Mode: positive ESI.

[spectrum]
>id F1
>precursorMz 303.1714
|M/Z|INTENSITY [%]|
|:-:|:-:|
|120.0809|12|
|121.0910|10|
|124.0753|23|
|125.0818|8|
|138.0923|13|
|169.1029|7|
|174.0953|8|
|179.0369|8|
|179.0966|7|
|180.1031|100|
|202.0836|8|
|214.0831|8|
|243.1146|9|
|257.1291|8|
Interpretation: Tentative composition C17H23N2O3+. A better scan would help confirm this. Estimated probability 0.80. tR 4.4 min.
Annotated peaks: 257.1291 = C15H17N2O2+ (C2H6O lost) | 243.1146 = C14H15N2O2+ (C3H8O lost) | 214.0831 = C13H12NO2+ (C4H11NO lost) | 202.0836 = C12H12NO2+ | 180.1031 = C10H14NO2+ | 138.0923 = C8H12NO+ | 124.0753 = C7H10NO+ | 120.0809 = C8H10N+

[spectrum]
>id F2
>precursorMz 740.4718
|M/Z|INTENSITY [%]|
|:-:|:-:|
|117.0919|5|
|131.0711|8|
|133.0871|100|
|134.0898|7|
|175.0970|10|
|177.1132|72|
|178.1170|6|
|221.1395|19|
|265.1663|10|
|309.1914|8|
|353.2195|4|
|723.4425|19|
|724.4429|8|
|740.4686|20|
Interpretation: [M+NH4]+ of C32H66O17; probably HO-PEG16-OH, OCCOCCOCCOCCOCCOCCOCCOCCOCCOCCOCCOCCOCCOCCOCCOCCO or a near isomer. Estimated probability 0.74. tR 4.4 min.
Candidates for C32H66O17 [M+NH4]+, with the chance of each: HO-PEG16-OH, OCCOCCOCCOCCOCCOCCOCCOCCOCCOCCOCCOCCOCCOCCOCCOCCO (0.40) | none of these (0.60)
Annotated peaks: 740.4686 = C32H70NO17+ (precursor) | 723.4425 = C32H67O17+ (NH3 lost) | 309.1914 = C14H29O7+ | 221.1395 = C10H21O5+ | 177.1132 = C8H17O4+ | 175.0970 = C8H15O4+ | 133.0871 = C6H13O3+ | 131.0711 = C6H11O3+ | 117.0919 = C6H13O2+

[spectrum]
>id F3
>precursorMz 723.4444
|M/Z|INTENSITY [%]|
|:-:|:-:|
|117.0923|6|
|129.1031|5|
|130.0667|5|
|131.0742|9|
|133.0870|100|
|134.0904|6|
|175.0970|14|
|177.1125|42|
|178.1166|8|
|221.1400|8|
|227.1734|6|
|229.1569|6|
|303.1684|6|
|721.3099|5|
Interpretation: [M+H]+ of C32H66O17; probably HO-PEG16-OH, OCCOCCOCCOCCOCCOCCOCCOCCOCCOCCOCCOCCOCCOCCOCCOCCO or a near isomer. Estimated probability 0.73. tR 4.4 min.
Candidates for C32H66O17 [M+H]+, with the chance of each: HO-PEG16-OH, OCCOCCOCCOCCOCCOCCOCCOCCOCCOCCOCCOCCOCCOCCOCCOCCO (0.47) | none of these (0.53)
Annotated peaks: 229.1569 = C16H21O+ | 221.1400 = C10H21O5+ | 177.1125 = C8H17O4+ | 175.0970 = C8H15O4+ | 133.0870 = C6H13O3+ | 117.0923 = C6H13O2+

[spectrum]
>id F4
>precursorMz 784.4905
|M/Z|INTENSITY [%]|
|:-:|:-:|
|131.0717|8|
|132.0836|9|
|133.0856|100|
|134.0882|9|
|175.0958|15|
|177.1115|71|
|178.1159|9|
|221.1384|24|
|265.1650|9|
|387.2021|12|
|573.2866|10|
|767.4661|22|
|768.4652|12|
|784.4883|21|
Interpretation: [M+NH4]+ of C34H70O18; probably HO-PEG17-OH, OCCOCCOCCOCCOCCOCCOCCOCCOCCOCCOCCOCCOCCOCCOCCOCCOCCO or a near isomer. Class: Organooxygen compounds. Estimated probability 0.73. tR 4.5 min.
Candidates for C34H70O18 [M+NH4]+, with the chance of each: HO-PEG17-OH, OCCOCCOCCOCCOCCOCCOCCOCCOCCOCCOCCOCCOCCOCCOCCOCCOCCO (0.34) | none of these (0.66)
Annotated peaks: 784.4883 = C34H74NO18+ (precursor) | 768.4652 = C33H70NO18+ (CH4 lost) | 767.4661 = C34H71O18+ (NH3 lost) | 387.2021 = C19H31O8+ | 265.1650 = C12H25O6+ | 221.1384 = C10H21O5+ | 177.1115 = C8H17O4+ | 175.0958 = C8H15O4+ | 133.0856 = C6H13O3+

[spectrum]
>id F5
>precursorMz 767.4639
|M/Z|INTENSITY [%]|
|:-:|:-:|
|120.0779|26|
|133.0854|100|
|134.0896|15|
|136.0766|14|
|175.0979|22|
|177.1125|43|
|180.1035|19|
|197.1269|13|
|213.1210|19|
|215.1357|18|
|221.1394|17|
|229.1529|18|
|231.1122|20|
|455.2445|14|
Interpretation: Tentative composition C34H71O18+. A better scan would help confirm this. tR 4.5 min.

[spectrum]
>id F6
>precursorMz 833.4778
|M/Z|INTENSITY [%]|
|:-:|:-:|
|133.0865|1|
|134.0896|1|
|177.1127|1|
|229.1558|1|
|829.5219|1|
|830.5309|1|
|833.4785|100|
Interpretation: Tentatively OCCOCCOCCOCCOCCOCCOCCOCCOCCOCCOCCOCCOCCOCCOCCOCCOCCOCCO (C36H74O19, [M+Na]+). Class: Organooxygen compounds. This ion alone may not settle the call. Estimated probability 0.56. tR 4.6 min.
Annotated peaks: 833.4785 = C36H74NaO19+ (precursor) | 177.1127 = C8H17O4+ | 133.0865 = C6H13O3+

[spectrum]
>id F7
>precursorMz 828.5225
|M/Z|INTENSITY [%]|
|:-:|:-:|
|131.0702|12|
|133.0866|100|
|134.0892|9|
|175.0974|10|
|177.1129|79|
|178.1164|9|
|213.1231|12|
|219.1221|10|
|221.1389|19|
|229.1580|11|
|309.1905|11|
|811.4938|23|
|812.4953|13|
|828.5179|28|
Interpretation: Tentatively OCCOCCOCCOCCOCCOCCOCCOCCOCCOCCOCCOCCOCCOCCOCCOCCOCCOCCO (C36H74O19, [M+NH4]+). Class: Organooxygen compounds. Estimated probability 0.58. tR 4.6 min.
Candidates for C36H74O19 [M+NH4]+, with the chance of each: OCCOCCOCCOCCOCCOCCOCCOCCOCCOCCOCCOCCOCCOCCOCCOCCOCCOCCO (0.58) | none of these (0.42)
Annotated peaks: 828.5179 = C36H78NO19+ (precursor) | 811.4938 = C36H75O19+ (NH3 lost) | 309.1905 = C14H29O7+ | 229.1580 = C16H21O+ | 221.1389 = C10H21O5+ | 219.1221 = C10H19O5+ | 177.1129 = C8H17O4+ | 175.0974 = C8H15O4+ | 133.0866 = C6H13O3+ | 131.0702 = C6H11O3+

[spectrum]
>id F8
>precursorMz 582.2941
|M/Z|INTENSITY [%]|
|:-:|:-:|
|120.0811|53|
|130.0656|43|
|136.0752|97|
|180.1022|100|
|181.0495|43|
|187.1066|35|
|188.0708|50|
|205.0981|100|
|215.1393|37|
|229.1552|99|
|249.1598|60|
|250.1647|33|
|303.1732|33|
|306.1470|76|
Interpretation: Ion C30H40N5O7+, likely [M+H]+ of C30H39N5O7; structure open. Class: Polypeptides. A better scan would help confirm this. Estimated probability 0.92. tR 4.7 min.
Candidates for C30H39N5O7 [M+H]+, with the chance of each: CCC(C)C(NC(=O)C(N)Cc1ccc(O)cc1)C(=O)NC(C(=O)NC(Cc1c[nH]c2ccccc12)C(=O)O)C(C)O (in silico) (0.08) | CC(C)CC(NC(=O)C(N)Cc1ccc(O)cc1)C(=O)NC(C(=O)NC(Cc1c[nH]c2ccccc12)C(=O)O)C(C)O (in silico) (0.05) | none of these (0.87)
Annotated peaks: 303.1732 = C22H23O+ | 249.1598 = C14H21N2O2+ | 215.1393 = C10H19N2O3+ | 188.0708 = C11H10NO2+ | 187.1066 = C8H15N2O3+ | 180.1022 = C10H14NO2+ | 136.0752 = C8H10NO+ | 130.0656 = C9H8N+ | 120.0811 = C8H10N+

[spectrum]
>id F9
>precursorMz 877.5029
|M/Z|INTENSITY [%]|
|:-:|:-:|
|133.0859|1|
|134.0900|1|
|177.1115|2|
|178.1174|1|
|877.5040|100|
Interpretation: Tentative composition C38H78NaO20+. Estimated probability 0.53. tR 4.7 min.
Candidates for C38H78O20 [M+Na]+, with the chance of each: OCCOCCOCCOCCOCCOCCOCCOCCOCCOCCOCCOCCOCCOCCOCCOCCOCCOCCOCCO (0.24) | none of these (0.76)
Annotated peaks: 877.5040 = C38H78NaO20+ (precursor) | 177.1115 = C8H17O4+ | 133.0859 = C6H13O3+

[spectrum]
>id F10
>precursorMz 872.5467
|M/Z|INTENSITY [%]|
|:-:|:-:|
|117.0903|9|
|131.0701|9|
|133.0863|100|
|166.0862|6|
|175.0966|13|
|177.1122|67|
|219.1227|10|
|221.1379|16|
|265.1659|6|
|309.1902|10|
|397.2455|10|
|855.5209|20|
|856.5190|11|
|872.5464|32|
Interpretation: Tentatively OCCOCCOCCOCCOCCOCCOCCOCCOCCOCCOCCOCCOCCOCCOCCOCCOCCOCCOCCO (C38H78O20, [M+NH4]+). Class: Organooxygen compounds. Estimated probability 0.62. tR 4.7 min.
Candidates for C38H78O20 [M+NH4]+, with the chance of each: OCCOCCOCCOCCOCCOCCOCCOCCOCCOCCOCCOCCOCCOCCOCCOCCOCCOCCOCCO (0.62) | none of these (0.38)
Annotated peaks: 872.5464 = C38H82NO20+ (precursor) | 855.5209 = C38H79O20+ (NH3 lost) | 309.1902 = C14H29O7+ | 221.1379 = C10H21O5+ | 219.1227 = C10H19O5+ | 177.1122 = C8H17O4+ | 175.0966 = C8H15O4+ | 166.0862 = C9H12NO2+ | 133.0863 = C6H13O3+ | 131.0701 = C6H11O3+ | 117.0903 = C6H13O2+

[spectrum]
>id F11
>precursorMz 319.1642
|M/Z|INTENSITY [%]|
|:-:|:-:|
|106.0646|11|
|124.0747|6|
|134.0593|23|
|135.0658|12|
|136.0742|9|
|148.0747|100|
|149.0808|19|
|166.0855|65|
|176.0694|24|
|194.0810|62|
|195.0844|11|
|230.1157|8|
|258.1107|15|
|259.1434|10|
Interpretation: Ion C17H23N2O4+, likely [M+H]+ of C17H22N2O4; structure open. Estimated probability 0.86. tR 4.8 min.
Annotated peaks: 259.1434 = C15H19N2O2+ (C2H4O2 lost) | 258.1107 = C15H16NO3+ (C2H7NO lost) | 230.1157 = C14H16NO2+ (C3H7NO2 lost) | 194.0810 = C10H12NO3+ | 176.0694 = C10H10NO2+ | 166.0855 = C9H12NO2+ | 148.0747 = C9H10NO+ | 136.0742 = C8H10NO+ | 135.0658 = C5H11O4+ | 134.0593 = C8H8NO+ | 124.0747 = C7H10NO+ | 106.0646 = C7H8N+

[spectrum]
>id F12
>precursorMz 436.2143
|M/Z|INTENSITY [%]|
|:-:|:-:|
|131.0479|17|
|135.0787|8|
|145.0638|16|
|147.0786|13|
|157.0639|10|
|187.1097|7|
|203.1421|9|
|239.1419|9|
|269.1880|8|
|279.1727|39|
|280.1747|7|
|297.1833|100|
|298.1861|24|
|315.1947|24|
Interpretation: Tentative composition C23H34NO5S+. Estimated probability 0.69. tR 4.8 min.
Annotated peaks: 297.1833 = C20H25O2+ | 279.1727 = C20H23O+ | 269.1880 = C19H25O+ | 239.1419 = C17H19O+ | 203.1421 = C14H19O+ | 187.1097 = C13H15O+ | 157.0639 = C11H9O+ | 147.0786 = C10H11O+ | 145.0638 = C10H9O+ | 135.0787 = C9H11O+ | 131.0479 = C9H7O+

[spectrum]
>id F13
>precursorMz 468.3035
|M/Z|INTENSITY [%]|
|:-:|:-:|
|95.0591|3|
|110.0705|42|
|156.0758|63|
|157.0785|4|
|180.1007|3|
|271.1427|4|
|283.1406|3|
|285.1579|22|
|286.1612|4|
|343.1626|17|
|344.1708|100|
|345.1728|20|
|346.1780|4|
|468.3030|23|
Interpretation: Tentative composition C24H42N3O6+. A better scan would help confirm this. tR 5.0 min.

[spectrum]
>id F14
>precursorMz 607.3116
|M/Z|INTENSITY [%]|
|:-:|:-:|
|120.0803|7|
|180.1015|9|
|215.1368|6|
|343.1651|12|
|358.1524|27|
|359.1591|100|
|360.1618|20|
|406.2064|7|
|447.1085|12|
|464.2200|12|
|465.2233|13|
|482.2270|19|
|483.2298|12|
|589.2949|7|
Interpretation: Ion C33H43N4O7+, likely [M+H]+ of C33H42N4O7; structure open. Class: Tetrapyrroles and derivatives. Estimated probability 0.88. tR 5.0 min.
Annotated peaks: 589.2949 = C33H41N4O6+ (H2O lost) | 483.2298 = C30H31N2O4+ | 465.2233 = C28H33O6+ | 358.1524 = C22H20N3O2+ | 215.1368 = C10H19N2O3+ | 180.1015 = C10H14NO2+ | 120.0803 = C8H10N+

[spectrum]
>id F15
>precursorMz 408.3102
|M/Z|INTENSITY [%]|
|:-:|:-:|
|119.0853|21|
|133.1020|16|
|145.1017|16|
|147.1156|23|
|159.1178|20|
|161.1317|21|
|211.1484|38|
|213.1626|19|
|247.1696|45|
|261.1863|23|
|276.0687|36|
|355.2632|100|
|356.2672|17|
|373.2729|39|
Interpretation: Tentative composition C24H42NO4+. Class: Steroids and steroid derivatives. Estimated probability 0.84. tR 5.1 min.
Candidates, with the chance of each: 3a,7k-chenodeoxy-cholic-acid, CC(CCC(=O)O)C1CCC2C3C(=O)CC4CC(O)CCC4(C)C3CCC12C as [M+NH4]+ (0.11) | CC(CCC(=O)O)C1CCC2C3C(O)CC4CC(N)CCC4(C)C3CC(O)C12C as [M+H]+ (0.07) | 7alpha-hydroxy-3-oxo-5beta-cholan-24-oate, CC(CCC(=O)O)C1CCC2C3C(O)CC4CC(=O)CCC4(C)C3CCC12C as [M+NH4]+ (0.06) | none of these (0.76)
Annotated peaks: 373.2729 = C24H37O3+ (H2O + NH3 lost) | 355.2632 = C24H35O2+ (2 H2O + NH3 lost) | 261.1863 = C17H25O2+ | 247.1696 = C16H23O2+ | 213.1626 = C16H21+ | 211.1484 = C16H19+ | 161.1317 = C12H17+ | 159.1178 = C12H15+ | 147.1156 = C11H15+ | 145.1017 = C11H13+ | 133.1020 = C10H13+ | 119.0853 = C9H11+

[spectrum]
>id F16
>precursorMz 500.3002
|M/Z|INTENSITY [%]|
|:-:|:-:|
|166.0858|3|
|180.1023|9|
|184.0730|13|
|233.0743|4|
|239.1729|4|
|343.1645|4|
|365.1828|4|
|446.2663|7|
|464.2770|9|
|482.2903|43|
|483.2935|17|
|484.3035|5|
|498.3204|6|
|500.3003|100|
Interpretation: Tentatively Taurodeoxycholic acid, CC(CCC(=O)NCCS(=O)(=O)O)C1CCC2C3CCC4CC(O)CCC4(C)C3CC(O)C12C or a related isomer (C26H45NO6S, [M+H]+). Estimated probability 0.58. tR 5.1 min.
Candidates for C26H45NO6S [M+H]+, with the chance of each: Taurodeoxycholic acid, CC(CCC(=O)NCCS(=O)(=O)O)C1CCC2C3CCC4CC(O)CCC4(C)C3CC(O)C12C (0.28) | none of these (0.72)
Annotated peaks: 500.3003 = C26H46NO6S+ (precursor) | 482.2903 = C26H44NO5S+ (H2O lost) | 464.2770 = C26H42NO4S+ (2 H2O lost) | 180.1023 = C10H14NO2+ | 166.0858 = C9H12NO2+

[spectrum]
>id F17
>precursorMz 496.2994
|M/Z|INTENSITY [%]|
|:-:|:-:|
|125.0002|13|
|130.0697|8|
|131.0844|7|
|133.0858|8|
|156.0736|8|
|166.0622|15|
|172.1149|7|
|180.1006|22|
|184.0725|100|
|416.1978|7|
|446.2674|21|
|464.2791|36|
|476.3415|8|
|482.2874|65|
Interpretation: Tentative composition C23H47NO8P+. A better scan would help confirm this. Estimated probability 0.88. tR 5.1 min.
Annotated peaks: 482.2874 = C22H45NO8P+ (CH2 lost) | 464.2791 = C22H43NO7P+ (CH4O lost) | 446.2674 = C22H41NO6P+ (CH6O2 lost) | 184.0725 = C5H15NO4P+ | 180.1006 = C10H14NO2+ | 166.0622 = C5H13NO3P+ | 133.0858 = C6H13O3+ | 131.0844 = C10H11+ | 125.0002 = C2H6O4P+

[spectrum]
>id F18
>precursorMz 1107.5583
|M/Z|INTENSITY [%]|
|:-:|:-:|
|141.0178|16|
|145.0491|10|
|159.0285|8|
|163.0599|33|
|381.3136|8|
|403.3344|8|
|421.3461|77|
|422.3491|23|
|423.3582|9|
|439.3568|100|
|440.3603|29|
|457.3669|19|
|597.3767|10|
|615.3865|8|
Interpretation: Tentatively CC1(C)CC2C3=CCC4C5(C)CCC(OC6OC(C(=O)O)C(O)C(O)C6OC6OC(CO)C(O)C(O)C6O)C(C)(CO)C5CCC4(C)C3(C)CCC2(C)C(OC2OCC(O)C(O)C2OC2OC(CO)C(O)C(O)C2O)C1O or a related isomer (C53H86O24, [M+H]+). Class: Organooxygen compounds. Estimated probability 0.53. tR 5.2 min.
Candidates for C53H86O24 [M+H]+, with the chance of each: Soyasaponin A2, CC1(C)CC2C3=CCC4C5(C)CCC(OC6OC(C(=O)O)C(O)C(O)C6OC6OC(CO)C(O)C(O)C6O)C(C)(CO)C5CCC4(C)C3(C)CCC2(C)C(OC2OCC(O)C(OC3OC(CO)C(O)C(O)C3O)C2O)C1O (0.30) | CC1(C)CC2C3=CCC4C5(C)CCC(OC6OC(C(=O)O)C(O)C(O)C6OC6OC(CO)C(O)C(O)C6O)C(C)(CO)C5CCC4(C)C3(C)CCC2(C)C(OC2OCC(O)C(O)C2OC2OC(CO)C(O)C(O)C2O)C1O (0.15) | CC1(C)CC2C3=CCC4C5(C)CCC(OC6OC(C(=O)O)C(O)C(O)C6OC6OC(CO)C(O)C(O)C6OC6OC(CO)C(O)C(O)C6O)C(C)(CO)C5CCC4(C)C3(C)CCC2(C)C(OC2OCC(O)C(O)C2O)C1O (0.10) | none of these (0.45)
Annotated peaks: 457.3669 = C30H49O3+ | 439.3568 = C30H47O2+ | 423.3582 = C30H47O+ | 403.3344 = C30H43+ | 381.3136 = C27H41O+ | 163.0599 = C6H11O5+ | 159.0285 = C6H7O5+ | 145.0491 = C6H9O4+ | 141.0178 = C6H5O4+

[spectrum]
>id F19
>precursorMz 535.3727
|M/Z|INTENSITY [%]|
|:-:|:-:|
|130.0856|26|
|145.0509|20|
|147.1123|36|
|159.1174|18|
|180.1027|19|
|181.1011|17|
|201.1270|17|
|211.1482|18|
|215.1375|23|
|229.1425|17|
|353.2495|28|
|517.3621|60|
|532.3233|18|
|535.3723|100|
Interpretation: Tentative composition C30H51N2O6+. Class: Steroids and steroid derivatives. A better scan would help confirm this. Estimated probability 0.79. tR 5.2 min.
Annotated peaks: 535.3723 = C30H51N2O6+ (precursor) | 517.3621 = C30H49N2O5+ (H2O lost) | 229.1425 = C12H21O4+ | 215.1375 = C10H19N2O3+ | 211.1482 = C16H19+ | 201.1270 = C14H17O+ | 181.1011 = C14H13+ | 180.1027 = C10H14NO2+ | 159.1174 = C12H15+ | 147.1123 = C6H15N2O2+ | 130.0856 = C6H12NO2+

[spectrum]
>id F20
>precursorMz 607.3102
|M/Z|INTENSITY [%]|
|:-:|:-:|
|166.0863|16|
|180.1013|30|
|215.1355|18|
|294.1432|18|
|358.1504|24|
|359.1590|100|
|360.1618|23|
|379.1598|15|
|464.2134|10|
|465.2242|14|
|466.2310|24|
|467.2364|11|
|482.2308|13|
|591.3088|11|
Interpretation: Tentative composition C33H43N4O7+. A better scan would help confirm this. Estimated probability 0.75. tR 5.2 min.
Annotated peaks: 465.2242 = C28H33O6+ | 464.2134 = C26H30N3O5+ | 294.1432 = C14H20N3O4+ | 180.1013 = C10H14NO2+ | 166.0863 = C9H12NO2+

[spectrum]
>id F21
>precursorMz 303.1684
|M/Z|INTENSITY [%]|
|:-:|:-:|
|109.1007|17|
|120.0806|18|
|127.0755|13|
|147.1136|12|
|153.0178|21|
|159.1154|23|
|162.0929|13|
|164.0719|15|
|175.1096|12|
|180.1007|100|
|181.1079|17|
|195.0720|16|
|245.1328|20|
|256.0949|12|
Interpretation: Tentative composition C17H23N2O3+. A better scan would help confirm this. Estimated probability 0.73. tR 5.4 min.
Annotated peaks: 180.1007 = C10H14NO2+ | 175.1096 = C12H15O+ | 164.0719 = C9H10NO2+ | 159.1154 = C12H15+ | 147.1136 = C6H15N2O2+ | 127.0755 = C7H11O2+ | 120.0806 = C8H10N+ | 109.1007 = C8H13+

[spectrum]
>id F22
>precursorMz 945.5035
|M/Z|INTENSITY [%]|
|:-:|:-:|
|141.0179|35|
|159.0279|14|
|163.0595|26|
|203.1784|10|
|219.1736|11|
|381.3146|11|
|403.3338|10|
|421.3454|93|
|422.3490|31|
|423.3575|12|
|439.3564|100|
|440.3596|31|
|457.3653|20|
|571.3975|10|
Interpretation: Tentatively CC1(C)CC2C3=CCC4C5(C)CCC(OC6OC(C(=O)O)C(O)C(O)C6OC6OC(CO)C(O)C(O)C6O)C(C)(CO)C5CCC4(C)C3(C)CCC2(C)C(O)C1OC1OCC(O)C(O)C1O or a related isomer (C47H76O19, [M+H]+). Estimated probability 0.52. tR 5.4 min.
Candidates for C47H76O19 [M+H]+, with the chance of each: Kudzusaponin SA2, CC1(C)CC2C3=CCC4C5(C)CCC(OC6OC(C(=O)O)C(O)C(O)C6OC6OC(CO)C(O)C(O)C6O)C(C)(CO)C5CCC4(C)C3(C)CCC2(C)C(OC2OCC(O)C(O)C2O)C1O (0.20) | CC1(C)CC2C3=CCC4C5(C)CCC(OC6OC(C(=O)O)C(O)C(O)C6OC6OC(CO)C(O)C(O)C6O)C(C)(CO)C5CCC4(C)C3(C)CCC2(C)C(O)C1OC1OCC(O)C(O)C1O (0.03) | none of these (0.77)
Annotated peaks: 457.3653 = C30H49O3+ | 439.3564 = C30H47O2+ | 423.3575 = C30H47O+ | 421.3454 = C30H45O+ | 403.3338 = C30H43+ | 381.3146 = C27H41O+ | 219.1736 = C15H23O+ | 203.1784 = C15H23+ | 163.0595 = C6H11O5+ | 159.0279 = C6H7O5+ | 141.0179 = C6H5O4+

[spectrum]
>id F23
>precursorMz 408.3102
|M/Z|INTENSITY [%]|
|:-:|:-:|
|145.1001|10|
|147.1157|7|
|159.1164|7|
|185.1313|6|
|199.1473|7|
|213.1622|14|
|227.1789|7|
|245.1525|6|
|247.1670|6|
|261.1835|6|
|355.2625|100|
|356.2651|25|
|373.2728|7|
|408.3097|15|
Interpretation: Tentatively 7alpha-hydroxy-3-oxo-5beta-cholan-24-oate, CC(CCC(=O)O)C1CCC2C3C(O)CC4CC(=O)CCC4(C)C3CCC12C or a related isomer (C24H38O4, [M+NH4]+). Class: Steroids and steroid derivatives. Estimated probability 0.67. tR 5.4 min.
Candidates for C24H38O4 [M+NH4]+, with the chance of each: Apocholic acid, CC(CCC(=O)O)C1CCC2=C3CCC4CC(O)CCC4(C)C3CC(O)C21C (0.30) | 7alpha-hydroxy-3-oxo-5beta-cholan-24-oate, CC(CCC(=O)O)C1CCC2C3C(O)CC4CC(=O)CCC4(C)C3CCC12C (0.12) | none of these (0.58)
Annotated peaks: 408.3097 = C24H42NO4+ (precursor) | 373.2728 = C24H37O3+ (H2O + NH3 lost) | 355.2625 = C24H35O2+ (2 H2O + NH3 lost) | 261.1835 = C17H25O2+ | 247.1670 = C16H23O2+ | 213.1622 = C16H21+ | 199.1473 = C15H19+ | 185.1313 = C14H17+ | 159.1164 = C12H15+ | 147.1157 = C11H15+ | 145.1001 = C11H13+

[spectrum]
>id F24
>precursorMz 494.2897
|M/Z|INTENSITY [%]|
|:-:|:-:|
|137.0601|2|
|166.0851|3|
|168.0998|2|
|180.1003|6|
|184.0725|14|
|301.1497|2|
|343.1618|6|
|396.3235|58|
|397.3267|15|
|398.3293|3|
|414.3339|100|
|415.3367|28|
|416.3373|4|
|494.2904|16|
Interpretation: Tentative composition C27H44NO5S+. A better scan would help confirm this. Estimated probability 0.80. tR 5.5 min.
Annotated peaks: 494.2904 = C27H44NO5S+ (precursor) | 414.3339 = C27H44NO2+ (SO3 lost) | 396.3235 = C27H42NO+ (H2O4S lost) | 180.1003 = C10H14NO2+

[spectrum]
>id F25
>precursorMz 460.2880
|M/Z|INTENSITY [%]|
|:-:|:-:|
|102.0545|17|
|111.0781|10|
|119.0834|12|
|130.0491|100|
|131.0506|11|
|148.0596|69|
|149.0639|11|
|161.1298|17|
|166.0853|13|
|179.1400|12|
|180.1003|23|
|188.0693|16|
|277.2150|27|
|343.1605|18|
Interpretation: Tentative composition C23H42NO8+. A better scan would help confirm this. Estimated probability 0.57. tR 5.6 min.
Annotated peaks: 277.2150 = C18H29O2+ | 188.0693 = C11H10NO2+ | 180.1003 = C10H14NO2+ | 166.0853 = C9H12NO2+ | 119.0834 = C9H11+

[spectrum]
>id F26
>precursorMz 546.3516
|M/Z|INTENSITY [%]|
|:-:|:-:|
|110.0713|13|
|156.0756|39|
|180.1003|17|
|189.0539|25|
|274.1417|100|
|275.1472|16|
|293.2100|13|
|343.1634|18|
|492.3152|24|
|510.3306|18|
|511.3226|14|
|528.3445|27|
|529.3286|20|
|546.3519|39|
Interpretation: [M+H]+ of C30H47N3O6; probably His-CA, CC(CCC(=O)NC(Cc1cnc[nH]1)C(=O)O)C1CCC2C3C(O)CC4CC(O)CCC4(C)C3CC(O)C12C or a near isomer. A better scan would help confirm this. Estimated probability 0.75. tR 5.6 min.
Candidates for C30H47N3O6 [M+H]+, with the chance of each: CC(CCC(=O)O)C1CCC2C3C(O)CC4CC(NC(Cc5cnc[nH]5)C(=O)O)CCC4(C)C3CC(O)C12C (0.23) | His-CA, CC(CCC(=O)NC(Cc1cnc[nH]1)C(=O)O)C1CCC2C3C(O)CC4CC(O)CCC4(C)C3CC(O)C12C (0.20) | CC(CCC(=O)c1ncc(CC(N)C(=O)O)[nH]1)C1CCC2C3C(O)CC4CC(O)CCC4(C)C3CC(O)C12C (0.04) | none of these (0.53)
Annotated peaks: 546.3519 = C30H48N3O6+ (precursor) | 529.3286 = C30H45N2O6+ (NH3 lost) | 528.3445 = C30H46N3O5+ (H2O lost) | 510.3306 = C30H44N3O4+ (2 H2O lost) | 492.3152 = C30H42N3O3+ (3 H2O lost) | 343.1634 = C19H23N2O4+ | 293.2100 = C18H29O3+ | 189.0539 = C11H9O3+ | 180.1003 = C10H14NO2+ | 156.0756 = C6H10N3O2+ | 110.0713 = C5H8N3+

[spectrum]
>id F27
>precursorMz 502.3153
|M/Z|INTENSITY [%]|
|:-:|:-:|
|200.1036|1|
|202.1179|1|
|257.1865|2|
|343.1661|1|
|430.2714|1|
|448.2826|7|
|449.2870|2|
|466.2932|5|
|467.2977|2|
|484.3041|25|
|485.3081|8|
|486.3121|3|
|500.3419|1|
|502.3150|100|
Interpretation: Tentative composition C29H44NO6+. Estimated probability 0.70. tR 5.7 min.
Annotated peaks: 502.3150 = C29H44NO6+ (precursor) | 484.3041 = C29H42NO5+ (H2O lost) | 466.2932 = C29H40NO4+ (2 H2O lost) | 448.2826 = C29H38NO3+ (3 H2O lost) | 430.2714 = C29H36NO2+ (H8O4 lost) | 257.1865 = C18H25O+

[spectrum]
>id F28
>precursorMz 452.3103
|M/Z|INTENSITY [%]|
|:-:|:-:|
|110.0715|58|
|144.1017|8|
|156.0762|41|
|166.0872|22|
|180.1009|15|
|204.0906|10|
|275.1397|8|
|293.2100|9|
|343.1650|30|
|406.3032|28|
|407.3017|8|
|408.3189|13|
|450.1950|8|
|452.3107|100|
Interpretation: Ion C24H42N3O5+, likely [M+H]+ of C24H41N3O5; structure open. A better scan would help confirm this. Estimated probability 0.73. tR 5.7 min.
Annotated peaks: 452.3107 = C24H42N3O5+ (precursor) | 408.3189 = C23H42N3O3+ (CO2 lost) | 406.3032 = C23H40N3O3+ (CH2O2 lost) | 293.2100 = C18H29O3+ | 180.1009 = C10H14NO2+ | 166.0872 = C9H12NO2+ | 156.0762 = C6H10N3O2+ | 144.1017 = C7H14NO2+ | 110.0715 = C5H8N3+

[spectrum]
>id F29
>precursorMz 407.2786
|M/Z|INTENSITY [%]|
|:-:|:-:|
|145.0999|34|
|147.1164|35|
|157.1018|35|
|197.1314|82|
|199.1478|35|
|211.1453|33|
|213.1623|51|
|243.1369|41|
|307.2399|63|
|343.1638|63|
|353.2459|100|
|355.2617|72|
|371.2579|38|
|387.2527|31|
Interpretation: Likely 3-alpha-7-beta-12-keto, CC(CCC(=O)O)C1CCC2C3C(O)CC4CC(O)CCC4(C)C3CC(=O)C12C (C24H38O5, [M+H]+). Class: Steroids and steroid derivatives. Estimated probability 0.74. tR 5.8 min.
Candidates for C24H38O5 [M+H]+, with the chance of each: 3-alpha-7-beta-12-keto, CC(CCC(=O)O)C1CCC2C3C(O)CC4CC(O)CCC4(C)C3CC(=O)C12C (0.74) | 3alpha,12beta-Dihydroxy-11-oxo-5beta-cholan-24-oic Acid, CC(CCC(=O)O)C1CCC2C3CCC4CC(O)CCC4(C)C3C(=O)C(O)C12C (0.06) | CC(CCC(=O)O)C1CC(=O)C2C3CCC4CC(O)CCC4(C)C3CC(O)C12C (0.04) | none of these (0.16)
Annotated peaks: 371.2579 = C24H35O3+ (2 H2O lost) | 353.2459 = C24H33O2+ (3 H2O lost) | 307.2399 = C23H31+ | 213.1623 = C16H21+ | 211.1453 = C16H19+ | 199.1478 = C15H19+ | 197.1314 = C15H17+ | 157.1018 = C12H13+ | 147.1164 = C11H15+ | 145.0999 = C11H13+

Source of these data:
The study covers: Homo sapiens, Rattus norvegicus
Acquired on: maXis
Preparation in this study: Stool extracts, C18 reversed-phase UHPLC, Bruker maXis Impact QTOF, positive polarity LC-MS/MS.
Sample metadata: material: stool; method: C18 RP-UHPLC, positive mode, Bruker maXis Impact
Study: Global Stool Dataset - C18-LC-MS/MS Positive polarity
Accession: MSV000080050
